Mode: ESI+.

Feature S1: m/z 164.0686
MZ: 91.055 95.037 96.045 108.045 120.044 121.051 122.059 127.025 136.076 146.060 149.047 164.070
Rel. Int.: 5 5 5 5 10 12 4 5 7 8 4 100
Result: Likely formula C9H9NO2 ([M+H]+, ion C9H10NO2+). Estimated probability 0.94. Retention 3.0 min.
Peak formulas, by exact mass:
  m/z 91.055 C7H7+ (C2H3NO2 lost)
  m/z 95.037 C5H5NO+•
  m/z 96.045 C5H6NO+ (C4H4O lost)
  m/z 108.045 C6H6NO+ (C3H4O lost)
  m/z 120.044 C7H6NO+ (C2H4O lost)
  m/z 122.059 C7H8NO+ (C2H2O lost)
  m/z 136.076 C8H10NO+ (CO lost)
  m/z 146.060 C9H8NO+ (H2O lost)
  m/z 149.047 C8H7NO2+•
  m/z 164.070 C9H10NO2+ precursor
Candidates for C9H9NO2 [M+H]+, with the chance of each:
  3,4-dihydro-2H-quinolizine-1,6-dione, O=C1CCCn2c1cccc2=O (0.18)
  3-hydroxy-5-methyl-5,6-dihydrocyclopenta[b]pyridin-7-one, CC1CC(=O)c2ncc(O)cc21 (0.14)
  none of these (0.68)

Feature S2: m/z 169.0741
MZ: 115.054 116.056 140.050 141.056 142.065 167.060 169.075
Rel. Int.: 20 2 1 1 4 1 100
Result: [M+H]+ of C11H8N2; probably 5-Carboline, c1ccc2c(c1)[nH]c1ccncc12 or a near isomer. Likely class: Indoles and derivatives. Estimated probability 0.75. Retention 3.6 min.
Peak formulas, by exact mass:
  m/z 115.054 C9H7+ (C2H2N2 lost)
  m/z 140.050 C10H6N+ (CH3N lost)
  m/z 142.065 C10H8N+ (HCN lost)
  m/z 169.075 C11H9N2+ precursor
Candidates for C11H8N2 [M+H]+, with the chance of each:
  Norharman, c1ccc2c(c1)[nH]c1cnccc12 (0.30)
  5-Carboline, c1ccc2c(c1)[nH]c1ccncc12 (0.05)
  none of these (0.65)

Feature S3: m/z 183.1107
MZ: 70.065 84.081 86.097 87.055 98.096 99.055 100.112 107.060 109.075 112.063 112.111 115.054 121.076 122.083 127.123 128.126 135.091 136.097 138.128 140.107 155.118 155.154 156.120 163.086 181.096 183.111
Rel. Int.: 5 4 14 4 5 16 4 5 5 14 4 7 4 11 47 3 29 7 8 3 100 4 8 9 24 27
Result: The ion is C9H15N2O2+. This scan alone may not settle the call. Estimated probability 0.93. Retention 2.9 min.
Peak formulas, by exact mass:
  m/z 70.065 C4H8N+
  m/z 86.097 C5H12N+ (C4H3NO2 lost)
  m/z 98.096 C6H12N+ (C3H3NO2 lost)
  m/z 99.055 C4H7N2O+ (C5H8O lost)
  m/z 107.060 C6H7N2+ (C3H8O2 lost)
  m/z 109.075 C6H9N2+ (C3H6O2 lost)
  m/z 121.076 C7H9N2+ (C2H6O2 lost)
  m/z 127.123 C7H15N2+ (C2O2 lost)
  m/z 135.091 C8H11N2+ (CH4O2 lost)
  m/z 155.118 C8H15N2O+ (CO lost)
  m/z 183.111 C9H15N2O2+ precursor
Candidates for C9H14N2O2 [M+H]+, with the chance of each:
  Cyclo(dehydroala-Leu), C=C1NC(=O)C(CC(C)C)NC1=O (0.20)
  Brevibactin B, CC=C1NC(=O)C(C(C)C)NC1=O (0.03)
  none of these (0.77)

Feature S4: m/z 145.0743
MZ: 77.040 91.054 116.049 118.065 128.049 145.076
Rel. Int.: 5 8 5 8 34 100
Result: [M+H]+ of C9H8N2; best candidate, uncertain: 4-Aminoquinoline, Nc1ccnc2ccccc12. Likely class: Quinolines and derivatives. Estimated probability 0.56. Retention 3.8 min.
Peak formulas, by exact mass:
  m/z 91.054 C7H7+ (C2H2N2 lost)
  m/z 116.049 C8H6N+ (CH3N lost)
  m/z 118.065 C8H8N+ (HCN lost)
  m/z 128.049 C9H6N+ (NH3 lost)
  m/z 145.076 C9H9N2+ precursor
Candidates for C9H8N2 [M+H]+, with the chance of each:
  4-Aminoquinoline, Nc1ccnc2ccccc12 (0.56)
  2-aminoquinoline, Nc1ccc2ccccc2n1 (0.15)
  none of these (0.29)

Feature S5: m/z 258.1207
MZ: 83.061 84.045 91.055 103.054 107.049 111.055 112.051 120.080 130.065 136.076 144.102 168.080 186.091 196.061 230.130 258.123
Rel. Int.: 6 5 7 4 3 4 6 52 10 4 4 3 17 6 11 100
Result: Likely formula C14H15N3O2 ([M+H]+, ion C14H16N3O2+). Likely class: Carboxylic acids and derivatives. Estimated probability 0.85. Retention 2.8 min.
Peak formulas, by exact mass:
  m/z 83.061 C4H7N2+
  m/z 84.045 C4H6NO+
  m/z 91.055 C7H7+
  m/z 103.054 C8H7+
  m/z 107.049 C7H7O+
  m/z 111.055 C5H7N2O+
  m/z 112.051 C4H6N3O+
  m/z 120.080 C8H10N+
  m/z 130.065 C9H8N+
  m/z 136.076 C8H10NO+
  m/z 168.080 C12H10N+ (C2H6N2O2 lost)
  m/z 186.091 C12H12NO+ (C2H4N2O lost)
  m/z 230.130 C13H16N3O+ (CO lost)
  m/z 258.123 C14H16N3O2+ precursor
Candidates, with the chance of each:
  3-[(2R,5R)-5-benzyl-3,6-dioxopiperazin-2-yl]propanenitrile, N#CCCC1NC(=O)C(Cc2ccccc2)NC1=O as [M+H]+ (0.15)
  Cyclo(S-Phe-S-Gln), NC(=O)CCC1NC(=O)C(Cc2ccccc2)NC1=O as [M+H-H2O]+ (0.06)
  none of these (0.79)

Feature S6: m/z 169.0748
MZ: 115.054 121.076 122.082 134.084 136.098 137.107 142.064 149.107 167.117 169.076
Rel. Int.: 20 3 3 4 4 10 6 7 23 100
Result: The ion is C11H9N2+. Retention 3.3 min.

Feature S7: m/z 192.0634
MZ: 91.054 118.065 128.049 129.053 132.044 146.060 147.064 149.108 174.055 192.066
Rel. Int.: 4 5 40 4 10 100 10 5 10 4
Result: [M+H]+ of C10H9NO3, probably (2-oxo-2,3-dihydro-1H-indol-3-yl)acetic acid, O=C(O)CC1C(O)=Nc2ccccc21. Likely class: Indoles and derivatives. Estimated probability 0.88. Retention 3.5 min.
Peak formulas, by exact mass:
  m/z 118.065 C8H8N+ (C2H2O3 lost)
  m/z 128.049 C9H6N+ (CH2O2 + H2O lost)
  m/z 132.044 C8H6NO+ (C2H4O2 lost)
  m/z 146.060 C9H8NO+ (CH2O2 lost)
  m/z 174.055 C10H8NO2+ (H2O lost)
  m/z 192.066 C10H10NO3+ precursor
Candidates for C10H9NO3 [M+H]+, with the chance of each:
  (2-oxo-2,3-dihydro-1H-indol-3-yl)acetic acid, O=C(O)CC1C(O)=Nc2ccccc21 (0.88)
  none of these (0.12)

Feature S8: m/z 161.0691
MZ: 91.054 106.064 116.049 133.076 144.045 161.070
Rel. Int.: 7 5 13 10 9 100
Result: Likely formula C9H8N2O ([M+H]+, ion C9H9N2O+). Estimated probability 0.90. Retention 4.0 min.
Peak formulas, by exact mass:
  m/z 91.054 C7H7+ (C2H2N2O lost)
  m/z 106.064 C7H8N+ (C2HNO lost)
  m/z 116.049 C8H6N+ (CH3NO lost)
  m/z 133.076 C8H9N2+ (CO lost)
  m/z 144.045 C9H6NO+ (NH3 lost)
  m/z 161.070 C9H9N2O+ precursor
Candidates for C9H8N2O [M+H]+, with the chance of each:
  8-aminoquinolin-6-ol, Nc1cc(O)cc2cccnc12 (0.10)
  none of these (0.90)

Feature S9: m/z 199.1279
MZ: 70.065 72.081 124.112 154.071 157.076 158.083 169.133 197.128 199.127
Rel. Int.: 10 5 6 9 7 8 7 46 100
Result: Precursor loses C2H7N to 154.071. By mass alone: 124.112 C8H14N+, 70.065 C4H8N+. No confident formula. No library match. Retention 4.1 min.

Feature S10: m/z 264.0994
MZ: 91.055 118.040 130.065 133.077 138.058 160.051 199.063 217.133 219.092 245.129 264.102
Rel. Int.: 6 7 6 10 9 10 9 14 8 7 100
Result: Tentative composition C17H14NO2+. This scan alone may not settle the call. Retention 4.4 min.

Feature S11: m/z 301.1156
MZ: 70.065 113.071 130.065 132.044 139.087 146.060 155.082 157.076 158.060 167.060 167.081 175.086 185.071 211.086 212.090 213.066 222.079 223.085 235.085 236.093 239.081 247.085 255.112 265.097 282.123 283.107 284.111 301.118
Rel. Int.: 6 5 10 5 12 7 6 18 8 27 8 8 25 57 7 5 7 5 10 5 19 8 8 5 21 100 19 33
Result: [M+H]+ of C16H16N2O4; best candidate, uncertain: 3,4,5-trihydroxy-1-(9H-pyrido[3,4-b]indol-1-yl)pentan-1-one, O=C(CC(O)C(O)CO)c1nccc2c1[nH]c1ccccc12. Estimated probability 0.55. Retention 3.9 min.
Peak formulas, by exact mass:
  m/z 70.065 C4H8N+
  m/z 113.071 C5H9N2O+
  m/z 130.065 C9H8N+
  m/z 132.044 C8H6NO+
  m/z 139.087 C7H11N2O+
  m/z 146.060 C9H8NO+
  m/z 155.082 C7H11N2O2+
  m/z 157.076 C10H9N2+
  m/z 158.060 C10H8NO+
  m/z 167.060 C11H7N2+
  m/z 167.081 C8H11N2O2+
  m/z 175.086 C10H11N2O+
  m/z 185.071 C11H9N2O+
  m/z 211.086 C13H11N2O+ (C3H6O3 lost)
  m/z 213.066 C12H9N2O2+ (C4H8O2 lost)
  m/z 236.093 C12H14NO4+ (C4H3N lost)
  m/z 239.081 C14H11N2O2+ (C2H6O2 lost)
  m/z 255.112 C15H15N2O2+ (CH2O2 lost)
  m/z 265.097 C16H13N2O2+ (2 H2O lost)
  m/z 283.107 C16H15N2O3+ (H2O lost)
  m/z 301.118 C16H17N2O4+ precursor
Candidates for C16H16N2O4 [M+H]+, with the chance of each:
  3,4,5-trihydroxy-1-(9H-pyrido[3,4-b]indol-1-yl)pentan-1-one, O=C(CC(O)C(O)CO)c1nccc2c1[nH]c1ccccc12 (0.55)
  3,4,5-trihydroxy-2-(9H-pyrido[3,4-b]indol-1-yl)pentanal, O=CC(c1nccc2c1[nH]c1ccccc12)C(O)C(O)CO (0.04)
  none of these (0.41)

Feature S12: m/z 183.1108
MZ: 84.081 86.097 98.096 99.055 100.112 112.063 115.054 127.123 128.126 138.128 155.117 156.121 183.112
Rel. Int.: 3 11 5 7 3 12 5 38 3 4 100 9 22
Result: Likely formula C9H14N2O2 ([M+H]+, ion C9H15N2O2+). Estimated probability 0.78. Retention 3.4 min.
Peak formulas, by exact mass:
  m/z 86.097 C5H12N+ (C4H3NO2 lost)
  m/z 98.096 C6H12N+ (C3H3NO2 lost)
  m/z 99.055 C4H7N2O+ (C5H8O lost)
  m/z 127.123 C7H15N2+ (C2O2 lost)
  m/z 155.117 C8H15N2O+ (CO lost)
  m/z 183.112 C9H15N2O2+ precursor
Candidates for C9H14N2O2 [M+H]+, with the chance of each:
  Cyclo(dehydroala-Leu), C=C1NC(=O)C(CC(C)C)NC1=O (0.25)
  Brevibactin B, CC=C1NC(=O)C(C(C)C)NC1=O (0.04)
  none of these (0.71)

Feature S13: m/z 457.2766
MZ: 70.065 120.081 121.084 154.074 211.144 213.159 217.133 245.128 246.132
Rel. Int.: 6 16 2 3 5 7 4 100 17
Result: Tentative composition C25H37N4O4+. This ion alone may not settle the call. Estimated probability 0.82. Retention 4.6 min.
Peak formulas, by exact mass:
  m/z 70.065 C4H8N+
  m/z 120.081 C8H10N+
  m/z 211.144 C11H19N2O2+
  m/z 213.159 C11H21N2O2+
  m/z 245.128 C14H17N2O2+

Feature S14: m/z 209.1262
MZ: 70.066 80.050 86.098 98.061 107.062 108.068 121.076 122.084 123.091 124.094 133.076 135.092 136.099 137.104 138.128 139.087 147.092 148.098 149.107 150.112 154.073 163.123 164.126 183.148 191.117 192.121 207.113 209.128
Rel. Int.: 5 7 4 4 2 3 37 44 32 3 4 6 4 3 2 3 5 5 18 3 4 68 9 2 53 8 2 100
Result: The ion is C11H17N2O2+. This scan alone may not settle the call. Estimated probability 0.90. Retention 4.5 min.
Peak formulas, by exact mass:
  m/z 70.066 C4H8N+
  m/z 80.050 C5H6N+
  m/z 98.061 C5H8NO+
  m/z 121.076 C7H9N2+ (C4H8O2 lost)
  m/z 122.084 C7H10N2+•
  m/z 123.091 C7H11N2+ (C4H6O2 lost)
  m/z 133.076 C8H9N2+ (C3H8O2 lost)
  m/z 135.092 C8H11N2+ (C3H6O2 lost)
  m/z 139.087 C7H11N2O+ (C4H6O lost)
  m/z 147.092 C9H11N2+ (C2H6O2 lost)
  m/z 149.107 C9H13N2+ (C2H4O2 lost)
  m/z 163.123 C10H15N2+ (CH2O2 lost)
  m/z 191.117 C11H15N2O+ (H2O lost)
  m/z 209.128 C11H17N2O2+ precursor

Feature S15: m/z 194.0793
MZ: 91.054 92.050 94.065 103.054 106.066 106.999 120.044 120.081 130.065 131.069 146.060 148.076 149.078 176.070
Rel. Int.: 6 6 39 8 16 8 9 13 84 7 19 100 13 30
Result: [M+H]+ of C10H11NO3; best candidate, uncertain: 4-(2-aminophenyl)-4-oxobutanoic acid, Nc1ccccc1C(=O)CCC(=O)O. Estimated probability 0.54. Retention 4.7 min.
Peak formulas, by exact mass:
  m/z 91.054 C7H7+
  m/z 92.050 C6H6N+
  m/z 94.065 C6H8N+
  m/z 103.054 C8H7+ (C2H5NO3 lost)
  m/z 106.066 C7H8N+ (C3H4O3 lost)
  m/z 120.044 C7H6NO+ (C3H6O2 lost)
  m/z 120.081 C8H10N+ (C2H2O3 lost)
  m/z 130.065 C9H8N+ (CH2O2 + H2O lost)
  m/z 146.060 C9H8NO+ (CH4O2 lost)
  m/z 148.076 C9H10NO+ (CH2O2 lost)
  m/z 176.070 C10H10NO2+ (H2O lost)
Candidates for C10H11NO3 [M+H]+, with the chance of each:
  4-(2-aminophenyl)-4-oxobutanoic acid, Nc1ccccc1C(=O)CCC(=O)O (0.54)
  none of these (0.46)

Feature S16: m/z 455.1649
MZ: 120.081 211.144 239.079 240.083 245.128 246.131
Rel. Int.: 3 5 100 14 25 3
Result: Tentative composition C24H24N4NaO4+. Estimated probability 0.58. Retention 4.5 min.
Peak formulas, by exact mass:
  m/z 239.079 C12H12N2NaO2+
  m/z 245.128 C14H17N2O2+

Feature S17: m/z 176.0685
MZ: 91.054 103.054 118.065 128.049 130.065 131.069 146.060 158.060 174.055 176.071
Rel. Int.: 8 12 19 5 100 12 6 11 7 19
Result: [M+H]+ of C10H9NO2; best candidate, uncertain: Indole-3-acetic acid, O=C(O)Cc1c[nH]c2ccccc12. Likely class: Indoles and derivatives. Estimated probability 0.68. Retention 3.0 min.
Peak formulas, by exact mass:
  m/z 91.054 C7H7+ (C3H3NO2 lost)
  m/z 103.054 C8H7+ (C2H3NO2 lost)
  m/z 118.065 C8H8N+ (C2H2O2 lost)
  m/z 128.049 C9H6N+ (CH4O2 lost)
  m/z 130.065 C9H8N+ (CH2O2 lost)
  m/z 146.060 C9H8NO+ (CH2O lost)
  m/z 158.060 C10H8NO+ (H2O lost)
  m/z 176.071 C10H10NO2+ precursor
Candidates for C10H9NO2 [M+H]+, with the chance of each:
  Indole-3-acetic acid, O=C(O)Cc1c[nH]c2ccccc12 (0.68)
  none of these (0.32)

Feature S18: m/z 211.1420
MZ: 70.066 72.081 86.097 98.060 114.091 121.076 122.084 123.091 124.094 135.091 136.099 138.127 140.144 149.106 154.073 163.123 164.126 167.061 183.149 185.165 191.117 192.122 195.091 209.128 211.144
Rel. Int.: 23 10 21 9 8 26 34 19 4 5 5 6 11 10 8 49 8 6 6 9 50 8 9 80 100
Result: The ion is C11H19N2O2+. Likely class: Carboxylic acids and derivatives. Estimated probability 1.00. Retention 4.5 min.
Peak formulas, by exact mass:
  m/z 70.066 C4H8N+
  m/z 72.081 C4H10N+
  m/z 86.097 C5H12N+
  m/z 98.060 C5H8NO+
  m/z 114.091 C6H12NO+ (C5H7NO lost)
  m/z 121.076 C7H9N2+ (C4H10O2 lost)
  m/z 122.084 C7H10N2+•
  m/z 138.127 C9H16N+ (C2H3NO2 lost)
  m/z 140.144 C9H18N+ (C2HNO2 lost)
  m/z 149.106 C9H13N2+ (C2H6O2 lost)
  m/z 154.073 C7H10N2O2+•
  m/z 163.123 C10H15N2+ (CH4O2 lost)
  m/z 183.149 C10H19N2O+ (CO lost)
  m/z 211.144 C11H19N2O2+ precursor

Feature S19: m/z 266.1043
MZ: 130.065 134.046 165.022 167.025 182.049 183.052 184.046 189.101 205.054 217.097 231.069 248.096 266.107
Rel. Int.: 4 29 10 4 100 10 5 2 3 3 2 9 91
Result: [M+H]+ of C11H15N5OS, probably CSc1nc(NCC=C(C)CO)c2[nH]cnc2n1. Likely class: Imidazopyrimidines. Estimated probability 0.73. Retention 4.8 min.
Peak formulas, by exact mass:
  m/z 134.046 C5H4N5+
  m/z 165.022 C6H5N4S+
  m/z 182.049 C6H8N5S+ (C5H8O lost)
  m/z 248.096 C11H14N5S+ (H2O lost)
  m/z 266.107 C11H16N5OS+ precursor
Candidates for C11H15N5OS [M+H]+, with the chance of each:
  CSc1nc(NCC=C(C)CO)c2[nH]cnc2n1 (0.73)
  none of these (0.27)

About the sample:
Species: Burkholderia
Mass spectrometer: impact
Time: 48 h
Medium: LB
Extract: ethyl acetate
Study: Burkholderia trimethoprim LB
